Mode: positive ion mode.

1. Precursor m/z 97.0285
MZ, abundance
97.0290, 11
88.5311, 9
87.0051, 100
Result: Tentative composition C5H5O2+. Possibly formed in the source. Much of the strong signal is not assigned to this ion. It comes off at 1.4 min.

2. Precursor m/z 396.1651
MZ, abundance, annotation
396.1675, 67, C19H26NO8+ precursor
377.9095, 5, 
353.0854, 8, 
351.1037, 6, 
308.0513, 5, 
287.1310, 5, 
268.0096, 5, C10H6NO8+ loss of C9H20
264.0155, 5, 
247.0531, 5, 
235.1158, 14, 
234.1104, 100, C13H16NO3+ loss of C6H10O5
229.0300, 8, 
219.0583, 6, 
190.0847, 5, C11H12NO2+
189.0764, 12, C8H13O5+
185.0262, 6, 
179.0701, 5, C10H11O3+
179.0315, 10, 
177.0495, 7, 
146.0286, 5, 
144.0358, 6, 
117.0328, 5, C8H5O+
Result: Ion C19H26NO8+, likely [M+H]+ of C19H25NO8; structure open. This scan alone may not settle the call. It comes off at 1.5 min.
Chance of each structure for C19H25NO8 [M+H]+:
- CC(O)Cc1cc(=O)c2cc(OC3OC(CO)C(O)C(O)C3O)ccc2n1C (in silico) 0.10
- something else 0.90

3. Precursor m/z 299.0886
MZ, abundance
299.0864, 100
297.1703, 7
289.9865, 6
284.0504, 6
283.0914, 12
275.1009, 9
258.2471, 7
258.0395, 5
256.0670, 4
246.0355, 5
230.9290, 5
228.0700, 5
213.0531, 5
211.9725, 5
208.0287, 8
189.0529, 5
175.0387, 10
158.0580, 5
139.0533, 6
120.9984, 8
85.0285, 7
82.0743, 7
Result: Tentative composition C15H16NaO5+. This scan alone may not settle the call. It comes off at 3.0 min.

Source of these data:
Species: Citrus sinensis
MS platform: maXis 4G
Study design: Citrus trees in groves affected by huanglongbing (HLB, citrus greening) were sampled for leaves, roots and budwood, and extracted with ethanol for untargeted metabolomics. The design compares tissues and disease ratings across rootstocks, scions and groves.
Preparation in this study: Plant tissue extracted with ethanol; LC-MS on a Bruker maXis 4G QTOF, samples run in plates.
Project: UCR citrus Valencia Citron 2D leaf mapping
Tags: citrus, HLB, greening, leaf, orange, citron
